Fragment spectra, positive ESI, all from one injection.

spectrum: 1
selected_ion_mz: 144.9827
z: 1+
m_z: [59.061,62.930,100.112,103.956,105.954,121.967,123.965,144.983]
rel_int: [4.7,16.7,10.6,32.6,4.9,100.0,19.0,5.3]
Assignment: Reads as inorganic or metal-containing ion. (p = 0.80). Retention time: 6.7 min.

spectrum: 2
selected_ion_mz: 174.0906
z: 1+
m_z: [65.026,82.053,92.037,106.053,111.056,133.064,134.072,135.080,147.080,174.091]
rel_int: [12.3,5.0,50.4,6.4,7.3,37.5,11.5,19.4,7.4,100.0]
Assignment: Neutral losses: HCN to 147.080. Fragments with one fitting formula: 134.072 C7H8N3+. No confident formula. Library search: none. Retention time: 7.0 min.

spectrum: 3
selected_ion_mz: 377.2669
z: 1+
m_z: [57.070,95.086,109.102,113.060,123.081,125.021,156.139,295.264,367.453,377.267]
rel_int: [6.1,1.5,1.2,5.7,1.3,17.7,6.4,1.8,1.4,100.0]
ann: ["C4H9+","C7H11+","C8H13+","C6H9O2+","C8H11O+","C4H6NaO3+",null,"C19H35O2+ loss of C2H3NaO2",null,"C21H38NaO4+ precursor"]
Assignment: Tentative composition C21H38NaO4+. This scan alone may not settle the call. (p = 0.69). Retention time: 6.8 min.

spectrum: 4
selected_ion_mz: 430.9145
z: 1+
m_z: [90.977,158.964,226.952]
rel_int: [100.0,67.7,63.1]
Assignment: Likely salt cluster ion: C6H6O12Na7+. (p = 0.84). Retention time: 7.3 min.

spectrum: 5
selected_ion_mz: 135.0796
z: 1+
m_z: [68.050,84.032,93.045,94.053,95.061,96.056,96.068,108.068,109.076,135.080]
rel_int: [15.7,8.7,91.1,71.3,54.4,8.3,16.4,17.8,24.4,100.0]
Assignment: Neutral losses: HCN to 108.068. Fragments with one fitting formula: 96.056 C4H6N3+, 95.061 C5H7N2+, 93.045 C5H5N2+, 68.050 C4H6N+. No confident formula. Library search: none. Retention time: 6.9 min.

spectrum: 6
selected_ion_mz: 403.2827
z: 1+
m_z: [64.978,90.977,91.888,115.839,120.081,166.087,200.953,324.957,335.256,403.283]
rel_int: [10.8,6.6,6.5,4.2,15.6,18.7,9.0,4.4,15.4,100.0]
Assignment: Fragments with one fitting formula: 166.087 C9H12NO2+, 120.081 C8H10N+. Commonly read as 120.081 (phenylalanine immonium), though other structures fit. No confident formula. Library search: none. Retention time: 6.8 min.

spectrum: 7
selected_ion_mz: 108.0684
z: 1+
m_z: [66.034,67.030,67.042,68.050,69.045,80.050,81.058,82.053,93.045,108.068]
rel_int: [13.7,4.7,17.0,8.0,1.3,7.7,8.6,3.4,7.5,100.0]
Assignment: Neutral losses: HCN to 81.058. Fragments with one fitting formula: 93.045 C5H5N2+, 80.050 C5H6N+, 69.045 C3H5N2+, 68.050 C4H6N+, 67.030 C3H3N2+, 66.034 C4H4N+. No confident formula. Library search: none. Retention time: 6.9 min.

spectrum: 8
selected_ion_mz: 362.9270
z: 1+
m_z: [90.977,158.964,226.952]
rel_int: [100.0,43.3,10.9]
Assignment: Likely salt cluster ion: C5H5O10Na6+. (p = 0.94). Retention time: 7.2 min.

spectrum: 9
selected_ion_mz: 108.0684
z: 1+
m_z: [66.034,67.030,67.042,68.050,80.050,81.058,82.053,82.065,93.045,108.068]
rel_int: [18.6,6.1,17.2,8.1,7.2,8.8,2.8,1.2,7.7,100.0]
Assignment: Neutral losses: HCN to 81.058. Fragments with one fitting formula: 93.045 C5H5N2+, 80.050 C5H6N+, 68.050 C4H6N+, 67.030 C3H3N2+, 66.034 C4H4N+. No confident formula. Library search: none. Retention time: 7.4 min.

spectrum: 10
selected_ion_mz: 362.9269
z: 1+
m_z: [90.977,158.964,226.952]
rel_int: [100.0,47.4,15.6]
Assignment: Likely salt cluster ion: C5H5O10Na6+. (p = 0.94). Retention time: 6.8 min.

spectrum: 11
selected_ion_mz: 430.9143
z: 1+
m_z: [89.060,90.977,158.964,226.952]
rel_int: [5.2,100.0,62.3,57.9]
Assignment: Likely salt cluster ion: C6H6O12Na7+. (p = 0.84). Retention time: 6.9 min.

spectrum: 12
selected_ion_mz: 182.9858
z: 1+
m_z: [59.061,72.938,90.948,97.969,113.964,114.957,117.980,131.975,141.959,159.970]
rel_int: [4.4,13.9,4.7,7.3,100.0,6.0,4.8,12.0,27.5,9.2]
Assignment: Reads as inorganic or metal-containing ion. (p = 0.80). Retention time: 6.6 min.

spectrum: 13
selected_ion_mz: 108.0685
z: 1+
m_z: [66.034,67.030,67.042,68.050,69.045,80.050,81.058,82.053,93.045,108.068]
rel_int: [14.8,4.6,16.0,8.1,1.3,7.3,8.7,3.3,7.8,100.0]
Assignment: Neutral losses: HCN to 81.058. Fragments with one fitting formula: 93.045 C5H5N2+, 80.050 C5H6N+, 69.045 C3H5N2+, 68.050 C4H6N+, 67.030 C3H3N2+, 66.034 C4H4N+. No confident formula. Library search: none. Retention time: 7.1 min.

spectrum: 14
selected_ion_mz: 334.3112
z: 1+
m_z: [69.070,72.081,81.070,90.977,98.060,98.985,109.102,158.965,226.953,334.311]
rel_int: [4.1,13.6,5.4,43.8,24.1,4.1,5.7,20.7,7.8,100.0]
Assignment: Tentative composition C22H40NO+. This spectrum alone may not be enough to confirm it. Retention time: 7.3 min.

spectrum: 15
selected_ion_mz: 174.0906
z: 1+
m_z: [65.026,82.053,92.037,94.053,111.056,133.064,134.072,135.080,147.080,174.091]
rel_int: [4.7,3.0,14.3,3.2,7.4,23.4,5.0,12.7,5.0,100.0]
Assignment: Neutral losses: HCN to 147.080. Fragments with one fitting formula: 134.072 C7H8N3+. No confident formula. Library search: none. Retention time: 6.7 min.

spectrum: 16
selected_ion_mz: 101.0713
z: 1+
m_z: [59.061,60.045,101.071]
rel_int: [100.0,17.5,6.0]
ann: ["C2H7N2+ loss of C2H2O","C2H6NO+ loss of C2H3N","C4H9N2O+ precursor"]
Assignment: Likely formula C4H8N2O ([M+H]+, ion C4H9N2O+). (p = 0.82). Retention time: 6.6 min.
Candidates for C4H8N2O [M+H]+, with the chance of each: N-(1-aminoethylidene)acetamide, CC(=O)N=C(C)N (0.20) | N-(methyliminomethyl)acetamide, CN=CNC(C)=O (0.05) | something else (0.75)

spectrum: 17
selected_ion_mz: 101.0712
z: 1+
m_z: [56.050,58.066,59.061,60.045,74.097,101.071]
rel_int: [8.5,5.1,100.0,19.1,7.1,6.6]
ann: ["C3H6N+ loss of CH3NO","C3H8N+ loss of HNCO","C2H7N2+ loss of C2H2O","C2H6NO+ loss of C2H3N",null,"C4H9N2O+ precursor"]
Assignment: Likely formula C4H8N2O ([M+H]+, ion C4H9N2O+). (p = 0.81). Retention time: 7.3 min.

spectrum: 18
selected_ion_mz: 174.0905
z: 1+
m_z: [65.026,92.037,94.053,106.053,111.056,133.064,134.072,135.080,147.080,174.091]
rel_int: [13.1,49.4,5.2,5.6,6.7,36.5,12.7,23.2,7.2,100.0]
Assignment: Neutral losses: HCN to 147.080. Fragments with one fitting formula: 134.072 C7H8N3+. No confident formula. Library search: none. Retention time: 7.4 min.

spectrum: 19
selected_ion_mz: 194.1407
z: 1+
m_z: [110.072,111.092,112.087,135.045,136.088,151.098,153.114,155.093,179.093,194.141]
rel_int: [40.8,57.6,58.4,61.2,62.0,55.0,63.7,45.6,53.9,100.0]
ann: ["C5H8N3+ loss of C4H8N2","C6H11N2+ loss of C3H5N3","C5H10N3+ loss of C4H6N2",null,"C7H10N3+ loss of C2H6N2","C7H11N4+ loss of C2H5N","C7H13N4+ loss of C2H3N",null,null,"C9H16N5+ precursor"]
Assignment: Tentative composition C9H16N5+. (p = 0.83). Retention time: 6.9 min.

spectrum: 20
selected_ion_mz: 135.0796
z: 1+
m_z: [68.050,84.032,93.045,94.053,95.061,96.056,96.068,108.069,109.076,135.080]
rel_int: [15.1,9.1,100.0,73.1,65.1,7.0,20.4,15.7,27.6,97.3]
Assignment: Neutral losses: HCN to 108.069. Fragments with one fitting formula: 96.056 C4H6N3+, 95.061 C5H7N2+, 93.045 C5H5N2+, 68.050 C4H6N+. No confident formula. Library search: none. Retention time: 6.7 min.

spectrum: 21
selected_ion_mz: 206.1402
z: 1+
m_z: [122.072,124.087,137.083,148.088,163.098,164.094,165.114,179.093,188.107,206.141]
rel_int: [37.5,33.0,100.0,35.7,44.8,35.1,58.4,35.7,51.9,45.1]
ann: ["C6H8N3+ loss of C4H8N2","C6H10N3+ loss of C4H6N2","C6H9N4+ loss of C4H7N","C8H10N3+ loss of C2H6N2","C8H11N4+ loss of C2H5N","C7H10N5+ loss of C3H6","C8H13N4+ loss of C2H3N",null,"C10H12N4+•","C10H16N5+ precursor"]
Assignment: Tentative composition C10H16N5+. (p = 0.68). Retention time: 7.3 min.

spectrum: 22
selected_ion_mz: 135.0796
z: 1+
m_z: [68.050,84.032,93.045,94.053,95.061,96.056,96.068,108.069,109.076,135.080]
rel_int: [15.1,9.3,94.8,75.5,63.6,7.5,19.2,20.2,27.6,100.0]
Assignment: Neutral losses: HCN to 108.069. Fragments with one fitting formula: 96.056 C4H6N3+, 95.061 C5H7N2+, 93.045 C5H5N2+, 68.050 C4H6N+. No confident formula. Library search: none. Retention time: 7.1 min.

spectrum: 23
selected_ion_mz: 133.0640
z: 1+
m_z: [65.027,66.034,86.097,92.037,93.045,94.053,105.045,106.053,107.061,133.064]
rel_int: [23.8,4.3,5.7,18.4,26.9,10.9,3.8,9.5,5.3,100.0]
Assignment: Neutral losses: HCN to 106.053. Fragments with one fitting formula: 105.045 C6H5N2+, 93.045 C5H5N2+, 86.097 C5H12N+, 66.034 C4H4N+. Commonly read as 86.097 (leucine or isoleucine immonium), though other structures fit. No confident formula. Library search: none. Retention time: 7.2 min.

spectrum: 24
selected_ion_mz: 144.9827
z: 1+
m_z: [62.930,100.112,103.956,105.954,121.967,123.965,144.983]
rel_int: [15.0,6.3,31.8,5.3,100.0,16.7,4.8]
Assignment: Reads as inorganic or metal-containing ion. (p = 0.80). Retention time: 6.5 min.

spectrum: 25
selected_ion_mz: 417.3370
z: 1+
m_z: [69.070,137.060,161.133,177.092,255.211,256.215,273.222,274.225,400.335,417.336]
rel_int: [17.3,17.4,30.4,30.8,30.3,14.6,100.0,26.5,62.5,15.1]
ann: ["C5H9+","C8H9O2+","C12H17+","C11H13O2+","C19H27+ loss of C8H18O3",null,"C19H29O+ loss of C8H16O2",null,"C27H44O2+•","C27H45O3+ precursor"]
Assignment: Likely Tigogenin, CC1CCC2(OC1)OC1CC3C4CCC5CC(O)CCC5(C)C4CCC3(C)C1C2C or a close isomer (C27H44O3, [M+H]+). Class: Prenol lipids. (p = 0.83). Retention time: 6.9 min.
Candidates for C27H44O3 [M+H]+, with the chance of each: CC1CCC2(OC1)OC1CC3C4CCC5CCC(O)CC5(C)C4CCC3(C)C1C2C (0.08) | Tigogenin, CC1CCC2(OC1)OC1CC3C4CCC5CC(O)CCC5(C)C4CCC3(C)C1C2C (0.07) | something else (0.85)

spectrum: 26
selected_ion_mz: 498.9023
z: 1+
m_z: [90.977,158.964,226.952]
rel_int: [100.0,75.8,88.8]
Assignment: Likely salt cluster ion: C7H3O10F6Na6+. (p = 0.96). Retention time: 7.4 min.

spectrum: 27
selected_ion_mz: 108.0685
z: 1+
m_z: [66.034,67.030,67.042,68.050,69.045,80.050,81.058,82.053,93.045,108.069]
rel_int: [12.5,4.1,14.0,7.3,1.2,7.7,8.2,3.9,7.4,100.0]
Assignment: Neutral losses: HCN to 81.058. Fragments with one fitting formula: 93.045 C5H5N2+, 80.050 C5H6N+, 69.045 C3H5N2+, 68.050 C4H6N+, 67.030 C3H3N2+, 66.034 C4H4N+. No confident formula. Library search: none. Retention time: 6.7 min.

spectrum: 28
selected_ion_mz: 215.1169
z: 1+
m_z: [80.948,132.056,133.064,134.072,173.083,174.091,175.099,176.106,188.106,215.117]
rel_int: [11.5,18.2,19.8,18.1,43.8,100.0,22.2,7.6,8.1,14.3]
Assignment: Fragments with one fitting formula: 173.083 C9H9N4+. No confident formula. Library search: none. Retention time: 7.4 min.

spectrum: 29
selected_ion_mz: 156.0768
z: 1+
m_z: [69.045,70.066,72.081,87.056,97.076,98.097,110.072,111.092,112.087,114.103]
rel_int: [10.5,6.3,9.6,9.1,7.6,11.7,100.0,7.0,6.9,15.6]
ann: ["C3H5N2+ loss of C3H5NO2","C4H8N+ loss of C2H2N2O2","C4H10N+ loss of C2N2O2","C3H7N2O+ loss of C3H3NO","C5H9N2+ loss of CHNO2",null,"C5H8N3+ loss of CH2O2",null,"C5H10N3+ loss of CO2",null]
Assignment: Tentatively histidine, NC(Cc1c[nH]cn1)C(=O)O (C6H9N3O2, [M+H]+). (p = 0.63). Retention time: 7.2 min.
Candidates for C6H9N3O2 [M+H]+, with the chance of each: histidine, NC(Cc1c[nH]cn1)C(=O)O (0.63) | something else (0.37)

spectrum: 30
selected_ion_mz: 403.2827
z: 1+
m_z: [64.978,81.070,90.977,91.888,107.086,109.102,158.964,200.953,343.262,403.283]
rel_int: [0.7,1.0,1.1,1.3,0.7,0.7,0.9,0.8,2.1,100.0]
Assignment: Tentative composition C23H40NaO4+. Retention time: 6.6 min.

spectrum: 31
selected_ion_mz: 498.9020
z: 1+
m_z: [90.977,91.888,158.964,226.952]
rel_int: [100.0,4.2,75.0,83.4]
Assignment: Likely salt cluster ion: C7H3O10F6Na6+. (p = 0.96). Retention time: 7.1 min.

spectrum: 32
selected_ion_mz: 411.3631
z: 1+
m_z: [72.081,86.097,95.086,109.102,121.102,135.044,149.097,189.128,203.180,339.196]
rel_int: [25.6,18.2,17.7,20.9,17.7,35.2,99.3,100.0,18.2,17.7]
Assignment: Fragments with one fitting formula: 149.097 C10H13O+, 121.102 C9H13+, 109.102 C8H13+, 95.086 C7H11+, 86.097 C5H12N+, 72.081 C4H10N+. Commonly read as 86.097 (leucine or isoleucine immonium), though other structures fit. No confident formula. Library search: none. Retention time: 6.6 min.

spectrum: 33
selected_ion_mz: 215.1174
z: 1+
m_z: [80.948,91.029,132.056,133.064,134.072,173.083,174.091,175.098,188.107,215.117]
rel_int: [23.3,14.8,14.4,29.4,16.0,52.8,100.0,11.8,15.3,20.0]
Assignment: Neutral losses: HCN to 188.107. Fragments with one fitting formula: 173.083 C9H9N4+, 91.029 C5H3N2+. No confident formula. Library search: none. Retention time: 7.1 min.

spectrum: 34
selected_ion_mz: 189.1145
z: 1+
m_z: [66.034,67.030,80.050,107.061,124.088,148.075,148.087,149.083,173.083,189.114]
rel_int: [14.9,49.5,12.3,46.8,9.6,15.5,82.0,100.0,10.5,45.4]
ann: ["C4H4N+ loss of C6H9N3","C3H3N2+ loss of C7H10N2","C5H6N+ loss of C5H7N3","C6H7N2+ loss of C4H6N2","C6H10N3+ loss of C4H3N","C7H8N4+•","C8H10N3+ loss of C2H3N","C7H9N4+ loss of C3H4","C9H9N4+ loss of CH4","C10H13N4+ precursor"]
Assignment: Tentative composition C10H13N4+. (p = 0.69). Retention time: 6.8 min.

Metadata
Sample origin: Homo sapiens
MS platform: Q Exactive
Method: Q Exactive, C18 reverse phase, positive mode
Extract: methanol-water (1:1)
Material: feces
Material form: aqueous
Treatment: vegan diet
Dataset: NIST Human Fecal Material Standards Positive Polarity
